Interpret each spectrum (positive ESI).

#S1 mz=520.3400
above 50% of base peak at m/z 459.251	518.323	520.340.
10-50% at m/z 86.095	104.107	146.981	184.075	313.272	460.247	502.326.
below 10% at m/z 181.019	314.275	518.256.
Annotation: Ion formula C26H51NO7P+; adduct and structure open. It comes off at 4.4 min.

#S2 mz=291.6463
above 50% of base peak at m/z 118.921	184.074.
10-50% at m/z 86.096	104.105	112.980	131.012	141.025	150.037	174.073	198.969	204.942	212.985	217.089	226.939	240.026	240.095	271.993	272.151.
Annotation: No formula scored well. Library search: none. It comes off at 4.3 min.

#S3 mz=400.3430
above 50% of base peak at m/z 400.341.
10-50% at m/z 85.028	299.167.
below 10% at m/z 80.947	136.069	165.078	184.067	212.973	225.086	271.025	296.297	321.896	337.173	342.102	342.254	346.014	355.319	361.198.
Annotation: Best ion formula, uncertain: C23H46NO4+. It comes off at 4.9 min.

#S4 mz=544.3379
above 50% of base peak at m/z 544.337 [C26H52NNaO7P+ (precursor)].
10-50% at m/z 104.107 [C5H14NO+]	184.073	485.263 [C23H43NaO7P+ (C3H9N lost)]	541.329	542.336.
below 10% at m/z 86.095	105.108	146.981 [C2H5NaO4P+]	339.286	340.292	369.095	486.271	498.498	504.326	507.500	511.787	541.844.
Annotation: Likely the lipid LPC 18:1 (C26H52NO7P, [M+Na]+). Estimated probability 0.74. It comes off at 4.7 min.

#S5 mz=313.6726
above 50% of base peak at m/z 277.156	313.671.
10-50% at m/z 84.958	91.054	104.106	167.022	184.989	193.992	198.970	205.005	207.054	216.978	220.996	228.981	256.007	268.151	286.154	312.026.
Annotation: No formula scored well. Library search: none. It comes off at 4.6 min.

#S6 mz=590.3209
above 50% of base peak at m/z 590.319 [C30H50NNaO7P+ (precursor)].
10-50% at m/z 104.106 [C5H14NO+]	531.246 [C27H41NaO7P+ (C3H9N lost)]	532.253	587.314.
below 10% at m/z 86.096 [C5H12N+]	184.073	371.197	385.278	407.256	445.332 [C28H45O4+]	498.139	533.254	553.661	563.315	587.818	588.225	588.318.
Annotation: Likely the lipid LPC 22:6 (C30H50NO7P, [M+Na]+). Estimated probability 0.79. It comes off at 4.2 min.

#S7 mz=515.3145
above 50% of base peak at m/z 104.106 [C5H14NO+]	459.250 [C22H39N2O6S+ (C4H8 lost)]	515.313 [C26H47N2O6S+ (precursor)].
10-50% at m/z 146.982	313.276	460.252	478.331.
below 10% at m/z 86.097 [C5H12N+]	118.921	180.958	184.073	467.212	479.328	485.771.
Annotation: Best ion formula, uncertain: C26H47N2O6S+. This ion alone may not settle the call. Estimated probability 0.70. It comes off at 4.5 min.

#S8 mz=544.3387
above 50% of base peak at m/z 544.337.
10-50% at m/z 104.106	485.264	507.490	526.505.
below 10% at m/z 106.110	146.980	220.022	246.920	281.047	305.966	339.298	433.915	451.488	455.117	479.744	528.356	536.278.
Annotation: Ion formula C26H52NNaO7P+; adduct and structure open. This ion alone may not settle the call. It comes off at 4.8 min.

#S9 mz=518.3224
above 50% of base peak at m/z 459.248 [C21H41NaO7P+ (C3H9N lost)]	518.323 [C24H50NNaO7P+ (precursor)].
10-50% at m/z 104.107 [C5H14NO+]	313.273 [C19H37O3+]	515.313	515.817	516.313.
below 10% at m/z 86.096 [C5H12N+]	105.110	146.982 [C2H5NaO4P+]	184.073	460.251	478.328	516.821.
Annotation: Likely the lipid LPC 16:0 (C24H50NO7P, [M+Na]+). Estimated probability 0.89. It comes off at 4.5 min.

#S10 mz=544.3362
above 50% of base peak at m/z 544.334 [C26H52NNaO7P+ (precursor)].
10-50% at m/z 104.106 [C5H14NO+]	184.072	485.265 [C23H43NaO7P+ (C3H9N lost)]	486.258 [C22H42NNaO7P+ (C4H10 lost)]	541.334	541.833.
below 10% at m/z 86.095 [C5H12N+]	186.067	232.924	339.290 [C21H39O3+]	340.293	440.810	485.181	498.484	507.510	541.498	542.345.
Annotation: Ion C26H52NNaO7P+, likely [M+Na]+ of C26H52NO7P; structure open. Class: Glycerophospholipids. Estimated probability 0.74. It comes off at 4.7 min.

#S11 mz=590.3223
above 50% of base peak at m/z 590.322 [C30H50NNaO7P+ (precursor)].
10-50% at m/z 104.106 [C5H14NO+]	146.982 [C2H5NaO4P+]	531.247 [C27H41NaO7P+ (C3H9N lost)]	532.250	587.311.
below 10% at m/z 86.097 [C5H12N+]	162.949	176.992 [C3H7NaO5P+]	197.005	201.174	209.180	339.672	385.269	465.675	568.323	587.814	588.313.
Annotation: Likely the lipid LPC 22:6 (C30H50NO7P, [M+Na]+). Estimated probability 0.78. It comes off at 4.2 min.

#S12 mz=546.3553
above 50% of base peak at m/z 546.353 [C28H53NO7P+ (precursor)].
10-50% at m/z 104.106 [C5H14NO+]	184.074.
below 10% at m/z 86.092	125.000 [C2H6O4P+]	166.065 [C12H8N+]	526.513	528.345 [C28H51NO6P+ (H2O lost)]	544.340.
Annotation: Tentatively the lipid LPC 20:3 (C28H52NO7P, [M+H]+). This scan alone may not settle the call. Estimated probability 0.54. It comes off at 4.5 min.

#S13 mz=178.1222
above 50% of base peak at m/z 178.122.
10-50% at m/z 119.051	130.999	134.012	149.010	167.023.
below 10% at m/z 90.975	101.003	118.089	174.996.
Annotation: Best ion formula, uncertain: C11H16NO+. This scan alone may not settle the call. It comes off at 4.9 min.

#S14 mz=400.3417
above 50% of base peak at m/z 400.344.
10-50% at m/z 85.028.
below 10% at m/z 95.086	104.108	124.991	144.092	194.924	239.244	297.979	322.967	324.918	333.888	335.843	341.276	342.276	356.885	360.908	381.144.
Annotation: Ion formula C23H46NO4+; adduct and structure open. It comes off at 4.8 min.

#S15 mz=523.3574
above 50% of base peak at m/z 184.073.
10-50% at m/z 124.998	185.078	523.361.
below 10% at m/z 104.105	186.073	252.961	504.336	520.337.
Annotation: Ion formula C26H53NO7P+; adduct and structure open. Class: Glycerophospholipids. The selected precursor is its M+1 isotope peak. Estimated probability 0.94. It comes off at 4.6 min.

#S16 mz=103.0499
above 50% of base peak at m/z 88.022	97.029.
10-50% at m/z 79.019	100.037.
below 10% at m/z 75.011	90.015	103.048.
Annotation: Best ion formula, uncertain: C3H7N2O2+. This scan alone may not settle the call. Much of the strong signal is not assigned to this ion. It comes off at 5.0 min.

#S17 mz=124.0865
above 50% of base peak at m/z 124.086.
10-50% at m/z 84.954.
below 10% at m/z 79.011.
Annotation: Best ion formula, uncertain: C6H10N3+. This scan alone may not settle the call. It comes off at 4.9 min.

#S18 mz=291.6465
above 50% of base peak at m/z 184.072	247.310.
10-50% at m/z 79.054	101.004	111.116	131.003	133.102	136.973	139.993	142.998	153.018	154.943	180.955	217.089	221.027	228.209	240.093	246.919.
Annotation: No formula scored well. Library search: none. It comes off at 4.3 min.

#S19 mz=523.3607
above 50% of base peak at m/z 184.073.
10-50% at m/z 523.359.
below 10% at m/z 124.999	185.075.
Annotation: Ion formula C26H53NO7P+; adduct and structure open. Class: Glycerophospholipids. The selected precursor is its M+1 isotope peak. Estimated probability 0.97. It comes off at 4.5 min.

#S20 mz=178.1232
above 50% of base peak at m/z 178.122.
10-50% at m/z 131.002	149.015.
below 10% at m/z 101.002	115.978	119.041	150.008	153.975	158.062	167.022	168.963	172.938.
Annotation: Best ion formula, uncertain: C11H16NO+. This scan alone may not settle the call. It comes off at 4.9 min.

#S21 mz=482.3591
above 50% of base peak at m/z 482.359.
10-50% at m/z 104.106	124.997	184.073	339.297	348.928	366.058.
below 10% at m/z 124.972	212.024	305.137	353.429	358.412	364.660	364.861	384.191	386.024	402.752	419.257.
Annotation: No formula scored well. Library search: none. It comes off at 4.7 min.

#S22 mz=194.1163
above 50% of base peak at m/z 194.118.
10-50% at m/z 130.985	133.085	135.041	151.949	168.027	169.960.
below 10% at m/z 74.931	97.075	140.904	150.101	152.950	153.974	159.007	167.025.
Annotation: Best ion formula, uncertain: C11H16NO2+. This scan alone may not settle the call. Much of the strong signal is not assigned to this ion. It comes off at 5.0 min.

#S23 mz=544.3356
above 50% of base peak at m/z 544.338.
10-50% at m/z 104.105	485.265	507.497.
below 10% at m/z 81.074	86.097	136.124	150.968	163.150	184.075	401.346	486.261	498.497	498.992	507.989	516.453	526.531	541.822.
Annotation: Likely the lipid LPC 18:1 (C26H52NO7P, [M+Na]+). It comes off at 4.7 min.

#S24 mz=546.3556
above 50% of base peak at m/z 184.073 [C5H15NO4P+]	546.357 [C28H53NO7P+ (precursor)].
10-50% at m/z 104.106 [C5H14NO+]	146.981	544.335.
below 10% at m/z 86.097 [C5H12N+]	102.979	151.146	185.076	246.925	339.297	460.037	484.672	485.258	518.331	526.289.
Annotation: Ion C28H53NO7P+, likely [M+H]+ of C28H52NO7P; structure open. Class: Glycerophospholipids. Estimated probability 0.89. It comes off at 4.5 min.

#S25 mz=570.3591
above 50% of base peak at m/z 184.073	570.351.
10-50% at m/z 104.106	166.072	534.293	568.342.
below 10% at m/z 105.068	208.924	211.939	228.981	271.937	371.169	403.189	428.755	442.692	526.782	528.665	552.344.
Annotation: Ion formula C30H53NO7P+; adduct and structure open. This scan alone may not settle the call. It comes off at 4.6 min.

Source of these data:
Organism or sample type: Mus musculus
MS platform: maXis
Dataset: CalTech murine model autism study
Keywords: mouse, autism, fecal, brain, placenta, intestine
